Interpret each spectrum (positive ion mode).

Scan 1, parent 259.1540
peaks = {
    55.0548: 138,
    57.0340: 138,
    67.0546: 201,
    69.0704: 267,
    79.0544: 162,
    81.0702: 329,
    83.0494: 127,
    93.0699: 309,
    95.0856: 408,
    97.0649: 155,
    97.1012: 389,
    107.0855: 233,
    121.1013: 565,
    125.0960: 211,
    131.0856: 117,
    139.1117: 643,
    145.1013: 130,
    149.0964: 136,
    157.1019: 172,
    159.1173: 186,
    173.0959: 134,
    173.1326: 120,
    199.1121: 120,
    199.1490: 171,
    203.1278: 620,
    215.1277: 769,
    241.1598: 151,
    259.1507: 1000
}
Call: Mass differences fit C6H10O5 to 97.1012. Tentative formulas, best first: C13H23O5+ (score 0.81, explains 89%). Top candidate: [M+H]+ of C13H22O5. Assuming C13H23O5+: fragments: 215.1277 C11H19O4+, 203.1278 C10H19O4+, 173.0959 C12H13O+, 159.1173 C12H15+, 157.1019 C12H13+, 149.0964 C10H13O+, 145.1013 C11H13+, 139.1117 C9H15O+, 131.0856 C10H11+, 125.0960 C8H13O+, 121.1013 C9H13+, 107.0855 C8H11+, 97.1012 C7H13+, 97.0649 C6H9O+, 95.0856 C7H11+, 93.0699 C7H9+, 83.0494 C5H7O+, 81.0702 C6H9+, 79.0544 C6H7+, 69.0704 C5H9+, 67.0546 C5H7+, 57.0340 C3H5O+, 55.0548 C4H7+. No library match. Elutes at 3.5 min.

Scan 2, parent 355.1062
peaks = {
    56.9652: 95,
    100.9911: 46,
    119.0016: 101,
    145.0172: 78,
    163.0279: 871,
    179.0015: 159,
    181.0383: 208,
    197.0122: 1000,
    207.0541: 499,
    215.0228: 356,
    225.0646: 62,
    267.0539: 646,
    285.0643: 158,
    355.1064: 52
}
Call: Likely metal adduct ion. Elutes at 3.4 min.

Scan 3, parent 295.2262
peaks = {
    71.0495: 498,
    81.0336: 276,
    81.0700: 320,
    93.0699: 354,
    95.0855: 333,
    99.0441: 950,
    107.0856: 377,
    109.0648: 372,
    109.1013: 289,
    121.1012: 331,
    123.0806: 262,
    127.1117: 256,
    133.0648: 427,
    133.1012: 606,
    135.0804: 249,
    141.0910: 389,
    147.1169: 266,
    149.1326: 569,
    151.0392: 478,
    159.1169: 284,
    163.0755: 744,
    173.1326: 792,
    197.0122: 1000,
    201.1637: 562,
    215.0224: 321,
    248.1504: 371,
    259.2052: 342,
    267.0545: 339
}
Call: Ion C18H31O3+, likely [M+H]+ of C18H30O3; structure open. Elutes at 3.4 min.
Fragment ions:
- 71.0495 C4H7O+
- 81.0336 C5H5O+
- 81.0700 C6H9+
- 93.0699 C7H9+
- 95.0855 C7H11+
- 99.0441 C5H7O2+
- 107.0856 C8H11+
- 109.0648 C7H9O+
- 109.1013 C8H13+
- 121.1012 C9H13+
- 123.0806 C8H11O+
- 127.1117 C8H15O+
- 133.0648 C9H9O+
- 133.1012 C10H13+
- 135.0804 C9H11O+
- 141.0910 C8H13O2+
- 147.1169 C11H15+
- 149.1326 C11H17+
- 159.1169 C12H15+
- 201.1637 C15H21+
- 259.2052 C18H27O+

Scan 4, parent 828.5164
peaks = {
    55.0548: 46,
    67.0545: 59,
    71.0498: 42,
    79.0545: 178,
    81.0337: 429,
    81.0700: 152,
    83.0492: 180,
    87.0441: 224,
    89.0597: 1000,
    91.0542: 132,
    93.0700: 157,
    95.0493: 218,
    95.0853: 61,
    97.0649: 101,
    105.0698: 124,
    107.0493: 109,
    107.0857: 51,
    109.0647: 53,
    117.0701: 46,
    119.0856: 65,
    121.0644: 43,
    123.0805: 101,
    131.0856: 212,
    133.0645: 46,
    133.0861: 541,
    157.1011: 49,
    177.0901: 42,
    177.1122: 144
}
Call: [M+NH4]+ of C36H74O19; best candidate, uncertain: OCCOCCOCCOCCOCCOCCOCCOCCOCCOCCOCCOCCOCCOCCOCCOCCOCCOCCO. Likely class: Organooxygen compounds. A better scan would help confirm this. Elutes at 3.3 min.
Fragment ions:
- 55.0548 C4H7+
- 67.0545 C5H7+
- 71.0498 C4H7O+
- 79.0545 C6H7+
- 81.0337 C5H5O+
- 81.0700 C6H9+
- 83.0492 C5H7O+
- 87.0441 C4H7O2+
- 89.0597 C4H9O2+
- 91.0542 C7H7+
- 93.0700 C7H9+
- 95.0493 C6H7O+
- 95.0853 C7H11+
- 97.0649 C6H9O+
- 105.0698 C8H9+
- 107.0493 C7H7O+
- 107.0857 C8H11+
- 109.0647 C7H9O+
- 117.0701 C9H9+
- 119.0856 C9H11+
- 121.0644 C8H9O+
- 123.0805 C8H11O+
- 131.0856 C10H11+
- 133.0645 C9H9O+
- 133.0861 C6H13O3+
- 157.1011 C12H13+
- 177.1122 C8H17O4+
Ranked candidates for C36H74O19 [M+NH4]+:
- OCCOCCOCCOCCOCCOCCOCCOCCOCCOCCOCCOCCOCCOCCOCCOCCOCCOCCO, p=0.64
- other, p=0.36

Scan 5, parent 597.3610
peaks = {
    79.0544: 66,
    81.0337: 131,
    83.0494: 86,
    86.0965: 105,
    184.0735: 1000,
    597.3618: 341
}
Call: Small ions: 86.0965 C5H12N+, 83.0494 C5H7O+, 81.0337 C5H5O+, 79.0544 C6H7+. No confident formula. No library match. Elutes at 3.5 min.

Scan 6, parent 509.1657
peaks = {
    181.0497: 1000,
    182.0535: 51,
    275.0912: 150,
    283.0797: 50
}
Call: Ion C24H29O12+, likely [M+H]+ of C24H28O12; structure open. Elutes at 3.4 min.
Fragment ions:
- 181.0497 C9H9O4+
- 275.0912 C15H15O5+

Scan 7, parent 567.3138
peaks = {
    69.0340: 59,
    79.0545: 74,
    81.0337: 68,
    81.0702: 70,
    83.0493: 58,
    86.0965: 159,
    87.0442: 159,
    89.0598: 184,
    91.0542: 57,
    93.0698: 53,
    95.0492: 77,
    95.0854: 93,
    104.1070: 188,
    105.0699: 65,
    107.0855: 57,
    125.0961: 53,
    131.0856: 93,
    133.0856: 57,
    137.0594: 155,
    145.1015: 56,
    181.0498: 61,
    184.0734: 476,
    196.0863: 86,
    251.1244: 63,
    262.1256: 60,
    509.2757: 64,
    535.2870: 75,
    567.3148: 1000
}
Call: Small ions: 145.1015 C11H13+, 133.0856 C6H13O3+, 131.0856 C10H11+, 125.0961 C8H13O+, 107.0855 C8H11+, 105.0699 C8H9+, 104.1070 C5H14NO+, 95.0854 C7H11+, 95.0492 C6H7O+, 93.0698 C7H9+, 91.0542 C7H7+, 89.0598 C4H9O2+, 87.0442 C4H7O2+, 86.0965 C5H12N+, 83.0493 C5H7O+, 81.0702 C6H9+, 81.0337 C5H5O+, 79.0545 C6H7+, 69.0340 C4H5O+. No confident formula. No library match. Elutes at 3.5 min.

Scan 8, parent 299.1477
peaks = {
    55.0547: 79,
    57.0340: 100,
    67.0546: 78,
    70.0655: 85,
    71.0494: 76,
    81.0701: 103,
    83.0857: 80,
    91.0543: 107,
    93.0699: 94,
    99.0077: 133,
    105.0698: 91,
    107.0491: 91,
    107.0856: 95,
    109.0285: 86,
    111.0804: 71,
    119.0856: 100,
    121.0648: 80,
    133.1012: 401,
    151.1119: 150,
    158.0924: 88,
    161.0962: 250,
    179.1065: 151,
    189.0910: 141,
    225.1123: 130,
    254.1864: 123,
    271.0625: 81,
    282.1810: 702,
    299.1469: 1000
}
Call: Mass differences fit C6H12O6 to 119.0856. Small ions: 158.0924 C6H12N3O2+, 151.1119 C10H15O+, 133.1012 C10H13+, 121.0648 C8H9O+, 119.0856 C9H11+, 111.0804 C7H11O+, 109.0285 C6H5O2+, 107.0856 C8H11+, 107.0491 C7H7O+, 105.0698 C8H9+, 99.0077 C4H3O3+, 93.0699 C7H9+, 91.0543 C7H7+, 83.0857 C6H11+, 81.0701 C6H9+, 71.0494 C4H7O+, 70.0655 C4H8N+, 67.0546 C5H7+, 57.0340 C3H5O+, 55.0547 C4H7+. No confident formula. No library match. Elutes at 3.5 min.

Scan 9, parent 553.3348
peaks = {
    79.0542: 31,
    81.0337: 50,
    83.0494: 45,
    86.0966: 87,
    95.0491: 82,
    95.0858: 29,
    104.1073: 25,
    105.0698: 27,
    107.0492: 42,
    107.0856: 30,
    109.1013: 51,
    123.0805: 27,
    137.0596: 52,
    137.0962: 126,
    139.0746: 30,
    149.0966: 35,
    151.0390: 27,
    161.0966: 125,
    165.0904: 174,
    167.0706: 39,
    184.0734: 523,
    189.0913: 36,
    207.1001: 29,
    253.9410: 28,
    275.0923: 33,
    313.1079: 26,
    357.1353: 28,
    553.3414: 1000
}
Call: Small ions: 167.0706 C9H11O3+, 149.0966 C10H13O+, 137.0962 C9H13O+, 123.0805 C8H11O+, 109.1013 C8H13+, 107.0856 C8H11+, 107.0492 C7H7O+, 105.0698 C8H9+, 95.0858 C7H11+, 95.0491 C6H7O+, 86.0966 C5H12N+, 83.0494 C5H7O+, 81.0337 C5H5O+, 79.0542 C6H7+. No confident formula. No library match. Elutes at 3.5 min.

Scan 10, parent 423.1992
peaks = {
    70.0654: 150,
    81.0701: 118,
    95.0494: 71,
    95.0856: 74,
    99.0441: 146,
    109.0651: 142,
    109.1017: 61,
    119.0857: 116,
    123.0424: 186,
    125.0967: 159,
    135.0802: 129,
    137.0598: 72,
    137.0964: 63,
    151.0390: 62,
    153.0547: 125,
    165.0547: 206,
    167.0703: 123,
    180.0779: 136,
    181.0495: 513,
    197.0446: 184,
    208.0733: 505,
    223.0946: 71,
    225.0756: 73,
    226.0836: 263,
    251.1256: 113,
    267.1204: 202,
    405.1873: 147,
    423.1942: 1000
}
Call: Small ions: 153.0547 C8H9O3+, 137.0964 C9H13O+, 137.0598 C8H9O2+, 135.0802 C9H11O+, 125.0967 C8H13O+, 119.0857 C9H11+, 109.1017 C8H13+, 109.0651 C7H9O+, 99.0441 C5H7O2+, 95.0856 C7H11+, 95.0494 C6H7O+, 81.0701 C6H9+, 70.0654 C4H8N+. No confident formula. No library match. Elutes at 3.5 min.

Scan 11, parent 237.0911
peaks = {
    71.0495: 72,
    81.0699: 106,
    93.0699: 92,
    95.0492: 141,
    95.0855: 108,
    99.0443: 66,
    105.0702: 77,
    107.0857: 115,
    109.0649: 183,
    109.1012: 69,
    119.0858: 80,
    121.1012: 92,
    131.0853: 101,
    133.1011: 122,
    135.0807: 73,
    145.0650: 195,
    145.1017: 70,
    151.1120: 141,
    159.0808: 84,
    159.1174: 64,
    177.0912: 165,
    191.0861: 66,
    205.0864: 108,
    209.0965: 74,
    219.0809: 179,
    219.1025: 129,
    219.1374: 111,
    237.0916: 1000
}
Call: The ion is C16H13O2+. Elutes at 3.5 min.

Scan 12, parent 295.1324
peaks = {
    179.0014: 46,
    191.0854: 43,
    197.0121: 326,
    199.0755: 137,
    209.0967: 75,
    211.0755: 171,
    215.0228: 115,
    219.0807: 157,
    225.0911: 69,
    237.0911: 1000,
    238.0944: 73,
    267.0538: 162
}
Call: Ion C19H19O3+, likely [M+H]+ of C19H18O3; structure open. Elutes at 3.4 min.
Fragment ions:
- 191.0854 C15H11+
- 199.0755 C13H11O2+
- 209.0967 C15H13O+
- 211.0755 C14H11O2+
- 219.0807 C16H11O+
- 225.0911 C15H13O2+
- 237.0911 C16H13O2+
Ranked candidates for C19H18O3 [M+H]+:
- O=C1C=CCCc2ccc(O)c(c2)-c2cc(ccc2O)CC1, p=0.14
- O=C1C=CCCCc2ccc(O)c(c2)-c2cc(ccc2O)C1, p=0.08
- O=C1C=CCc2ccc(O)c(c2)-c2cc(ccc2O)CCC1, p=0.03
- other, p=0.75

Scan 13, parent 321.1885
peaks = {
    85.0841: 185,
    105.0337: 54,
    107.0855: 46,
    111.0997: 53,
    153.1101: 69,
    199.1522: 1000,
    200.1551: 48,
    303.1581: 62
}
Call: Tentative formulas, best first: C19H29O2S+ (score 0.13, explains 68%). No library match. Elutes at 3.5 min.

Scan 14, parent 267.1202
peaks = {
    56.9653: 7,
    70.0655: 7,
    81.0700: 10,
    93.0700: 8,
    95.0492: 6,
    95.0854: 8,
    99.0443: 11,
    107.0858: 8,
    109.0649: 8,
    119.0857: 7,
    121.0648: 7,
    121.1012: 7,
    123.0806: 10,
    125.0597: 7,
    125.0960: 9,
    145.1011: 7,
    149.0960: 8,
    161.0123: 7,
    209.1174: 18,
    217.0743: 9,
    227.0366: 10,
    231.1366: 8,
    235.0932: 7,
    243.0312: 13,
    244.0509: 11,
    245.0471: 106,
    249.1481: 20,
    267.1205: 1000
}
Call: Ion formula probably C12H20NaO5+. Another ion of the same compound would help confirm this. Elutes at 3.5 min.

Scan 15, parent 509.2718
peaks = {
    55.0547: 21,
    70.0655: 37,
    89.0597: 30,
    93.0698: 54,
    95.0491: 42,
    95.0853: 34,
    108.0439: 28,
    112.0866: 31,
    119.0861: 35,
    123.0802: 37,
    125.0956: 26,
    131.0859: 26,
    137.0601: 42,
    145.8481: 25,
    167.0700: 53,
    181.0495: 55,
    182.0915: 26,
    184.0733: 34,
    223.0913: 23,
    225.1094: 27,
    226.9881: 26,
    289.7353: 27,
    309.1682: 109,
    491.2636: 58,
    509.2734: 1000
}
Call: Small ions: 137.0601 C8H9O2+, 131.0859 C10H11+, 123.0802 C8H11O+, 119.0861 C9H11+, 112.0866 C5H10N3+, 95.0853 C7H11+, 95.0491 C6H7O+, 93.0698 C7H9+, 89.0597 C4H9O2+, 70.0655 C4H8N+, 55.0547 C4H7+. No confident formula. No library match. Elutes at 3.5 min.

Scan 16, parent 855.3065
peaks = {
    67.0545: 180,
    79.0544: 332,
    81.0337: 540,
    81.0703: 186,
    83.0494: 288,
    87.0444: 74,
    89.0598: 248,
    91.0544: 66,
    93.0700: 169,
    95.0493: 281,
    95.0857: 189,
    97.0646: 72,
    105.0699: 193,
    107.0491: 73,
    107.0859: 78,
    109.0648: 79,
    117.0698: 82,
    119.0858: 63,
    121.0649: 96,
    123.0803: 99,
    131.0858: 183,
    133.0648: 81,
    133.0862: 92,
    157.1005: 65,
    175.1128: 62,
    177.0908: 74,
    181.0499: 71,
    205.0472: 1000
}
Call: Small ions: 133.0862 C6H13O3+, 131.0858 C10H11+, 123.0803 C8H11O+, 121.0649 C8H9O+, 119.0858 C9H11+, 117.0698 C9H9+, 109.0648 C7H9O+, 107.0859 C8H11+, 107.0491 C7H7O+, 105.0699 C8H9+, 97.0646 C6H9O+, 95.0857 C7H11+, 95.0493 C6H7O+, 93.0700 C7H9+, 91.0544 C7H7+, 89.0598 C4H9O2+, 87.0444 C4H7O2+, 83.0494 C5H7O+, 81.0703 C6H9+, 81.0337 C5H5O+, 79.0544 C6H7+, 67.0545 C5H7+. No confident formula. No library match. Elutes at 3.3 min.

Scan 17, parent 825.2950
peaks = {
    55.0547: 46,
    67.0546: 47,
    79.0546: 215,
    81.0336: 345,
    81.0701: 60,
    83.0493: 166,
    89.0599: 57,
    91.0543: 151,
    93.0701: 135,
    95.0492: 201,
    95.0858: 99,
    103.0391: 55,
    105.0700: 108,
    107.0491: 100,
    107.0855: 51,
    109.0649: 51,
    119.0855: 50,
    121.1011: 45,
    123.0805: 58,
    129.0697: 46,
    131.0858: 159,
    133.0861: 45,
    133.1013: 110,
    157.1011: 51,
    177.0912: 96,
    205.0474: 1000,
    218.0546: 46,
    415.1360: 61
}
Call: Small ions: 157.1011 C12H13+, 133.1013 C10H13+, 131.0858 C10H11+, 123.0805 C8H11O+, 109.0649 C7H9O+, 107.0855 C8H11+, 107.0491 C7H7O+, 105.0700 C8H9+, 103.0391 C4H7O3+, 95.0858 C7H11+, 95.0492 C6H7O+, 93.0701 C7H9+, 91.0543 C7H7+, 89.0599 C4H9O2+, 83.0493 C5H7O+, 81.0701 C6H9+, 81.0336 C5H5O+, 79.0546 C6H7+. No confident formula. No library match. Elutes at 3.4 min.

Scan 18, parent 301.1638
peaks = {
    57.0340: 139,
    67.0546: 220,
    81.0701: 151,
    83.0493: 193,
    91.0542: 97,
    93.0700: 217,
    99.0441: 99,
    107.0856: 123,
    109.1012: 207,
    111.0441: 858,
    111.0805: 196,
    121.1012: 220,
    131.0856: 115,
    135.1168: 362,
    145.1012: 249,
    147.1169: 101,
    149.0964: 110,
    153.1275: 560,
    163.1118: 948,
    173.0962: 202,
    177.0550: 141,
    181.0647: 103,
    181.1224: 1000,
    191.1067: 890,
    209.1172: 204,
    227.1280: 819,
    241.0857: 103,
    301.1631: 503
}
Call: Ion formula probably C15H25O6+. Elutes at 3.4 min.
Fragment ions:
- 57.0340 C3H5O+
- 67.0546 C5H7+
- 81.0701 C6H9+
- 83.0493 C5H7O+
- 91.0542 C7H7+
- 93.0700 C7H9+
- 99.0441 C5H7O2+
- 107.0856 C8H11+
- 109.1012 C8H13+
- 111.0441 C6H7O2+
- 111.0805 C7H11O+
- 121.1012 C9H13+
- 131.0856 C10H11+
- 135.1168 C10H15+
- 145.1012 C11H13+
- 147.1169 C11H15+
- 149.0964 C10H13O+
- 153.1275 C10H17O+
- 163.1118 C11H15O+
- 173.0962 C12H13O+
- 181.1224 C11H17O2+
- 191.1067 C12H15O2+
- 209.1172 C12H17O3+
- 227.1280 C12H19O4+
- 301.1631 precursor

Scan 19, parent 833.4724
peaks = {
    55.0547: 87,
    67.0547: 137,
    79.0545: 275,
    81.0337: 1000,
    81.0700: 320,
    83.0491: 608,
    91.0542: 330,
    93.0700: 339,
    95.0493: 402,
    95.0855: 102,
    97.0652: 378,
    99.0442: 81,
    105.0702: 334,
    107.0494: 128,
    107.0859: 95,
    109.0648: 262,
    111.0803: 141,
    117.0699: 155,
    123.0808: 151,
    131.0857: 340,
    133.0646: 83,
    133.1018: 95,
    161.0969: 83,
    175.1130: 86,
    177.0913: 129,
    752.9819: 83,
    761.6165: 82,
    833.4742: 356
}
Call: [M+Na]+ of C36H74O19; best candidate, uncertain: OCCOCCOCCOCCOCCOCCOCCOCCOCCOCCOCCOCCOCCOCCOCCOCCOCCOCCO. Another ion of the same compound would help confirm this. Elutes at 3.3 min.
Fragment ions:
- 55.0547 C4H7+
- 67.0547 C5H7+
- 79.0545 C6H7+
- 81.0337 C5H5O+
- 81.0700 C6H9+
- 83.0491 C5H7O+
- 91.0542 C7H7+
- 93.0700 C7H9+
- 95.0493 C6H7O+
- 95.0855 C7H11+
- 97.0652 C6H9O+
- 99.0442 C5H7O2+
- 105.0702 C8H9+
- 107.0494 C7H7O+
- 107.0859 C8H11+
- 109.0648 C7H9O+
- 111.0803 C7H11O+
- 117.0699 C9H9+
- 123.0808 C8H11O+
- 131.0857 C10H11+
- 133.0646 C9H9O+
- 133.1018 C10H13+
- 161.0969 C11H13O+
- 177.0913 C11H13O2+
- 833.4742 precursor

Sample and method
MS platform: Q Exactive
Sample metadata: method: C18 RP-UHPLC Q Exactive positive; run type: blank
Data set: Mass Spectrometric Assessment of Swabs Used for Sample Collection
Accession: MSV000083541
